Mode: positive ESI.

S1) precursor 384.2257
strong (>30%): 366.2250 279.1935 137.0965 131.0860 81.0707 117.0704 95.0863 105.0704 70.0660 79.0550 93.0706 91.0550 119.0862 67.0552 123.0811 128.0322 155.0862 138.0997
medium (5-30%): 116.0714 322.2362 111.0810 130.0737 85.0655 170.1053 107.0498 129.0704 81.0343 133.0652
By mass alone: 155.0862 C12H11+, 137.0965 C9H13O+, 131.0860 C10H11+, 129.0704 C10H9+, 123.0811 C8H11O+, 119.0862 C9H11+, 117.0704 C9H9+, 116.0714 C5H10NO2+, 111.0810 C7H11O+, 107.0498 C7H7O+, 105.0704 C8H9+, 95.0863 C7H11+, 93.0706 C7H9+, 91.0550 C7H7+, 85.0655 C5H9O+, 81.0343 C5H5O+, 79.0550 C6H7+. RT = 11.6 min

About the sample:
Species: Bacillus amyloliquefaciens
Mass spectrometer: Q Exactive
Preparation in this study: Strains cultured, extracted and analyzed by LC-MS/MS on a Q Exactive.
Sample: strain: GZYCT-4
Title: Tiny Earth JGI strains Batch 1
